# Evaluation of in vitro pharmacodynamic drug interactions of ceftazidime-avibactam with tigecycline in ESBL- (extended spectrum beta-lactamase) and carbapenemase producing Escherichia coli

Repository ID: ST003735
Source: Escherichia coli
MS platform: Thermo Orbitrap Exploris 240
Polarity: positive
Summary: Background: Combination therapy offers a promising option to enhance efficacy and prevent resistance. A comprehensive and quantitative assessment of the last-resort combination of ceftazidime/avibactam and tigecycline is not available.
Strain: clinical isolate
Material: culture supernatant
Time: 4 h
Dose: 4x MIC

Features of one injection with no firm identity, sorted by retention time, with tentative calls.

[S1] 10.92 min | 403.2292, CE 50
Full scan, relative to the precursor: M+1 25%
[290.1448,0.381] (C10H20N5O5+)
[239.1512,0.101] (C13H21NO3+•)
[175.1190,0.178] (C6H15N4O2+)
[158.0927,0.122] (C6H12N3O2+)
[112.0871,0.175] (C5H10N3+)
[108.9408,0.111]
[86.0962,0.153] (C5H12N+)
[70.0648,1.000] (C4H8N+)
-> Ion C16H31N6O6+, likely [M+H]+ of C16H30N6O6; structure open.
Chance of each structure for C16H30N6O6 [M+H]+: 15% Arg-Asp-Ile, CCC(C)C(NC(=O)C(CC(=O)O)NC(=O)C(N)CCCN=C(N)N)C(=O)O; 7% Arg-Asp-Leu, CC(C)CC(NC(=O)C(CC(=O)O)NC(=O)C(N)CCCN=C(N)N)C(=O)O; 78% not listed

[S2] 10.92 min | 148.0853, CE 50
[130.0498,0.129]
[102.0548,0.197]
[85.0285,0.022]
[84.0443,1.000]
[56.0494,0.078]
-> Fragments with one fitting formula: 102.0548 C4H8NO2+, 56.0494 C3H6N+. No confident formula. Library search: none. The spectrum may be mixed.

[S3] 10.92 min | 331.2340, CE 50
[157.1319,0.071]
[129.1025,0.314] (C6H13N2O+)
[86.0965,0.250] (C5H12N+)
[84.0806,1.000] (C5H10N+)
[82.0570,0.070]
[70.0652,0.115] (C4H8N+)
-> [M+H]+ of C15H30N4O4; a weak lead is Lys-Leu-Ala, CC(C)CC(NC(=O)C(N)CCCCN)C(=O)NC(C)C(=O)O or something close to it.
Chance of each structure for C15H30N4O4 [M+H]+: 18% Lys-Ile-Ala, CCC(C)C(NC(=O)C(N)CCCCN)C(=O)NC(C)C(=O)O; 4% Lys-Leu-Ala, CC(C)CC(NC(=O)C(N)CCCCN)C(=O)NC(C)C(=O)O; 78% not listed

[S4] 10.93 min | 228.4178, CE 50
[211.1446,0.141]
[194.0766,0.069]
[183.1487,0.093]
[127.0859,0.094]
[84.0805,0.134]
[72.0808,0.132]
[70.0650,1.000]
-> No confident formula. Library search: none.

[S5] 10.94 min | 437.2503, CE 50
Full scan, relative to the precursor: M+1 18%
[437.2503,0.156] (C20H33N6O5+ precursor)
[420.2236,0.047] (C20H30N5O5+)
[274.1871,0.106] (C11H24N5O3+)
[257.1620,0.051]
[256.1779,0.041]
[228.1816,0.030]
[211.1555,0.163] (C10H19N4O+)
[197.1287,0.021]
[196.1444,0.031]
[182.0818,0.025]
[175.1196,0.059] (C6H15N4O2+)
[169.1339,0.062] (C9H17N2O+)
[157.1085,0.060] (C6H13N4O+)
[140.0819,0.036]
[136.0757,0.128] (C8H10NO+)
[124.1117,0.029]
[116.0709,0.022]
[115.0867,0.046] (C5H11N2O+)
[112.0870,0.212] (C5H10N3+)
[98.0601,0.030]
[72.0808,0.200] (C4H10N+)
[71.0491,0.080] (C4H7O+)
[70.0650,1.000] (C4H8N+)
[60.0556,0.130]
-> [M+H]+ of C20H32N6O5; a weak lead is Arg-Val-Tyr, CC(C)C(NC(=O)C(N)CCCN=C(N)N)C(=O)NC(Cc1ccc(O)cc1)C(=O)O or something close to it.
Chance of each structure for C20H32N6O5 [M+H]+: 63% Arg-Val-Tyr, CC(C)C(NC(=O)C(N)CCCN=C(N)N)C(=O)NC(Cc1ccc(O)cc1)C(=O)O; 37% not listed

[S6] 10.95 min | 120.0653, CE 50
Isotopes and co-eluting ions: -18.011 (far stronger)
[105.0449,0.027]
[103.0541,1.000]
[102.0549,0.119] (C4H8NO2+)
[95.0491,0.024]
[93.0698,0.185]
[91.0542,0.098]
[84.0443,0.031]
[77.0384,0.052]
[74.0599,0.545] (C3H8NO+)
[57.0334,0.064] (C3H5O+)
[56.0494,0.555] (C3H6N+)
[44.0336,0.020]
[42.0338,0.038]
-> Composition C4H10NO3+; not identified further.

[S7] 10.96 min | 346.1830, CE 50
[311.1883,0.111]
[176.1212,0.293]
[175.1190,0.362] (C6H15N4O2+)
[158.0930,0.157] (C6H12N3O2+)
[144.1214,0.379]
[143.1177,0.585] (C7H15N2O+)
[130.0969,0.101] (C5H12N3O+)
[117.0747,0.103]
[116.0707,0.298] (C5H10NO2+)
[112.0870,0.087] (C5H10N3+)
[101.0340,0.086] (C3H5N2O2+)
[87.0998,0.386]
[87.0939,0.094]
[86.0965,0.866] (C5H12N+)
[84.0809,0.086] (C5H10N+)
[75.0551,0.257] (C2H7N2O+)
[73.0839,0.122]
[72.0807,0.454] (C4H10N+)
[71.0686,0.274]
[70.0651,1.000] (C4H8N+)
[69.0698,0.095] (C5H9+)
[60.0556,0.282]
-> Ion C12H24N7O5+, likely [M+H]+ of C12H23N7O5; structure open. A better scan would help confirm this. The spectrum may be mixed.
Chance of each structure for C12H23N7O5 [M+H]+: 11% CC(NC(=O)CNC(N)=O)C(=O)NC(CCCNC(=N)N)C(=O)O (in silico); 89% not listed

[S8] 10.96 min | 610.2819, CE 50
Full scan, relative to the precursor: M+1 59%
[321.0378,0.084]
[286.1402,0.173]
[189.0863,0.082] (C7H13N2O4+)
[155.0810,0.095] (C7H11N2O2+)
[127.0869,0.272] (C6H11N2O+)
[114.0726,0.075]
[86.0601,0.173] (C4H8NO+)
[70.0650,1.000] (C4H8N+)
-> [M+H]+ of C26H39N7O10; a weak lead is NCC(=O)N1CCCC1C(=O)N1CC(O)CC1C(=O)NCC(=O)N1CCCC1C(=O)N1CC(O)CC1C(=O)NCC(=O)O or something close to it.
Chance of each structure for C26H39N7O10 [M+H]+: 55% NCC(=O)N1CCCC1C(=O)N1CC(O)CC1C(=O)NCC(=O)N1CCCC1C(=O)N1CC(O)CC1C(=O)NCC(=O)O; 45% not listed

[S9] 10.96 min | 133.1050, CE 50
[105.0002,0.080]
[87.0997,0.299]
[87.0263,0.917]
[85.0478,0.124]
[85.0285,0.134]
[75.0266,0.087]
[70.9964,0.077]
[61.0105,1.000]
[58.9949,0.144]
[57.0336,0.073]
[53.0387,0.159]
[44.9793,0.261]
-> Tentative composition C6H14NO2+. The selected precursor is its M+1 isotope peak. The spectrum may be mixed.

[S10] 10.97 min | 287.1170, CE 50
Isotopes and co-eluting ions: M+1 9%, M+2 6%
[175.1187,0.038]
[166.0612,0.025]
[156.0767,0.554] (C6H10N3O2+)
[148.0869,0.033]
[110.0712,1.000] (C5H8N3+)
[104.0528,0.083] (C4H10NS+)
[95.0603,0.083] (C5H7N2+)
[93.0445,0.045] (C5H5N2+)
[86.0963,0.043] (C5H12N+)
[83.0603,0.061] (C4H7N2+)
[70.0651,0.060] (C4H8N+)
[61.0106,0.121] (C2H5S+)
[56.0494,0.187] (C3H6N+)
-> [M+H]+ of C11H18N4O3S; probably methionylhistidine, CSCCC(N)C(=O)NC(Cc1cnc[nH]1)C(=O)O or a near isomer.
Chance of each structure for C11H18N4O3S [M+H]+: 76% methionylhistidine, CSCCC(N)C(=O)NC(Cc1cnc[nH]1)C(=O)O; 24% not listed

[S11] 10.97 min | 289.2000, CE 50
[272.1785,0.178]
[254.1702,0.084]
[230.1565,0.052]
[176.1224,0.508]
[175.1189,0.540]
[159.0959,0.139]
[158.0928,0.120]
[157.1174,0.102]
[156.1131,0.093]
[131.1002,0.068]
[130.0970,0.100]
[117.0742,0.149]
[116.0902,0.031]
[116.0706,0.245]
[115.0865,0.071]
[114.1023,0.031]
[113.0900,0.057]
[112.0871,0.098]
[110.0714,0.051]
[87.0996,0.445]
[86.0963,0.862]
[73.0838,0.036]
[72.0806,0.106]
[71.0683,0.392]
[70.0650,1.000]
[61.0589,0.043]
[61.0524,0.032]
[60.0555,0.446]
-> Fragments with one fitting formula: 158.0928 C6H12N3O2+, 156.1131 C7H14N3O+, 130.0970 C5H12N3O+, 115.0865 C5H11N2O+, 112.0871 C5H10N3+, 110.0714 C5H8N3+, 86.0963 C5H12N+, 72.0806 C4H10N+, 70.0650 C4H8N+. Often a marker: 86.0963 (leucine or isoleucine immonium), 70.0650 (proline immonium); isomers are possible. No confident formula. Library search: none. The spectrum may be mixed.

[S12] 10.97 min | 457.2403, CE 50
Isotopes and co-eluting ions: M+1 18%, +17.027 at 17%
[411.7708,0.143]
[362.0273,0.174]
[229.9011,0.142]
[189.0860,0.173] (C7H13N2O4+)
[173.1288,0.402] (C8H17N2O2+)
[156.0765,0.626] (C6H10N3O2+)
[110.0710,1.000] (C5H8N3+)
[86.0964,0.411] (C5H12N+)
[86.0599,0.319] (C4H8NO+)
[70.0651,0.660] (C4H8N+)
-> Tentative composition C19H33N6O7+.

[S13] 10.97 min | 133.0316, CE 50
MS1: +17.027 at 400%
[133.0315,0.246] (C5H9O2S+ precursor)
[126.1000,0.065]
[87.0996,0.362]
[87.0262,1.000] (C4H7S+)
[86.0967,0.078]
[85.0478,0.102]
[85.0283,0.095] (C4H5O2+)
[78.9102,0.064]
[77.0057,0.069] (C2H5OS+)
[66.8864,0.061]
[61.0105,0.902] (C2H5S+)
[58.9950,0.136] (C2H3S+)
[57.0335,0.088] (C3H5O+)
[53.0387,0.084] (C4H5+)
[44.9793,0.318] (CHS+)
-> Ion C5H9O2S+, likely [M+H]+ of C5H8O2S; structure open.
Chance of each structure for C5H8O2S [M+H]+: 42% 3-methylsulfanyloxolan-2-one, CSC1CCOC1=O; 58% not listed

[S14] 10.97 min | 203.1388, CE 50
[91.0534,0.198] (C7H7+)
[86.0962,1.000] (C5H12N+)
[84.0449,0.217] (C4H6NO+)
[70.0650,0.260] (C4H8N+)
-> Ion C9H19N2O3+, likely [M+H]+ of C9H18N2O3; structure open.
Chance of each structure for C9H18N2O3 [M+H]+: 15% Leu-ala, CC(C)CC(N)C(=O)NC(C)C(=O)O; 5% Ala-Ile, CCC(C)C(NC(=O)C(C)N)C(=O)O; 4% Ala-Leu, CC(C)CC(NC(=O)C(C)N)C(=O)O; 76% not listed

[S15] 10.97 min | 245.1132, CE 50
[140.0898,0.037]
[130.0856,0.028]
[116.9844,0.031]
[86.0963,1.000] (C5H12N+)
[85.0844,0.040]
[84.0806,0.157] (C5H10N+)
[70.0650,0.932] (C4H8N+)
[69.0700,0.072] (C5H9+)
-> Tentative composition C10H17N2O5+. Class: Carboxylic acids and derivatives. The spectrum may be mixed.
Chance of each structure for C10H16N2O5 [M+H]+: 13% Prolylglutamic acid, O=C(O)CCC(NC(=O)C1CCCN1)C(=O)O; 3% Glu-Pro, NC(CCC(=O)O)C(=O)N1CCCC1C(=O)O; 84% not listed

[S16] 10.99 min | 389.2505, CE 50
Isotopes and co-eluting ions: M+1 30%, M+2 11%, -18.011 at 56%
[389.2499,0.177] (C16H33N6O5+ precursor)
[316.3202,0.037]
[288.2027,0.041] (C12H26N5O3+)
[276.1665,0.488] (C10H22N5O4+)
[271.1781,0.082]
[258.1556,0.046] (C10H20N5O3+)
[241.1304,0.083]
[232.1403,0.068] (C8H18N5O3+)
[223.1190,0.036]
[187.1447,0.135] (C9H19N2O2+)
[175.1185,0.266] (C6H15N4O2+)
[158.0923,0.099] (C6H12N3O2+)
[131.0692,0.031]
[116.0708,0.093] (C5H10NO2+)
[115.0865,0.109] (C5H11N2O+)
[113.0710,0.052] (C5H9N2O+)
[112.0871,0.137] (C5H10N3+)
[101.0710,0.046] (C4H9N2O+)
[95.0604,0.097] (C5H7N2+)
[86.0963,0.373] (C5H12N+)
[84.0806,0.101] (C5H10N+)
[84.0444,0.103] (C4H6NO+)
[74.0600,0.417] (C3H8NO+)
[71.0494,0.060] (C4H7O+)
[70.0650,1.000] (C4H8N+)
[62.0317,0.035]
[60.0557,0.126]
[56.0495,0.080] (C3H6N+)
-> [M+H]+ of C16H32N6O5; a weak lead is threonylisoleucylarginine, CCC(C)C(NC(=O)C(N)C(C)O)C(=O)NC(CCCN=C(N)N)C(=O)O or something close to it.

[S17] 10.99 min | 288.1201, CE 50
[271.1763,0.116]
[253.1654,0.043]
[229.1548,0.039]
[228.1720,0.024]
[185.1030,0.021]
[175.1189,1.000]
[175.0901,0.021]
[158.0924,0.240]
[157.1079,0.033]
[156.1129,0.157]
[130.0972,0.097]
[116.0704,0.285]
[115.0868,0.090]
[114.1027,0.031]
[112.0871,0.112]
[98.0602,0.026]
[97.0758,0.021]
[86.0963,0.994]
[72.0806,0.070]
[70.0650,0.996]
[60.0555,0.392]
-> Tentative composition C11H19N4O3S+. The selected precursor is its M+1 isotope peak. The spectrum may be mixed.

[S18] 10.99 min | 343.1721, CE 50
[343.1750,0.038] (C13H23N6O5+ precursor)
[195.0764,0.067] (C9H11N2O3+)
[189.0872,0.037]
[169.1339,0.057] (C9H17N2O+)
[155.0815,0.077] (C7H11N2O2+)
[153.0662,0.106] (C7H9N2O2+)
[147.1130,0.042] (C6H15N2O2+)
[134.1188,0.035]
[129.1021,0.343] (C6H13N2O+)
[127.0867,0.282] (C6H11N2O+)
[125.0711,0.056] (C6H9N2O+)
[116.0711,0.090] (C5H10NO2+)
[86.0602,0.086] (C4H8NO+)
[84.0807,0.420] (C5H10N+)
[72.0809,0.076] (C4H10N+)
[70.0650,1.000] (C4H8N+)
-> Composition C13H23N6O5+; not identified further. A better scan would help confirm this. The spectrum may be mixed.

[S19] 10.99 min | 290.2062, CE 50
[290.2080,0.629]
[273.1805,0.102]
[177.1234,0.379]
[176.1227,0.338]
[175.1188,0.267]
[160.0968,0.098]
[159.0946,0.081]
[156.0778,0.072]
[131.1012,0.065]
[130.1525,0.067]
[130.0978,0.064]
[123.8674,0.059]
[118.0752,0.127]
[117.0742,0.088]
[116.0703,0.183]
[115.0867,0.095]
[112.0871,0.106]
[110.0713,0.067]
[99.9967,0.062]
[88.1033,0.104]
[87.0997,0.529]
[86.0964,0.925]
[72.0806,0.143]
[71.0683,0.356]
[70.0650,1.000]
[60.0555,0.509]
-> Neutral losses: NH3 to 273.1805. Fragments with one fitting formula: 160.0968 C7H14NO3+, 130.0978 C5H12N3O+, 116.0703 C5H10NO2+, 115.0867 C5H11N2O+, 112.0871 C5H10N3+, 86.0964 C5H12N+, 72.0806 C4H10N+, 70.0650 C4H8N+. Often a marker: 86.0964 (leucine or isoleucine immonium), 70.0650 (proline immonium); isomers are possible. No confident formula. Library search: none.
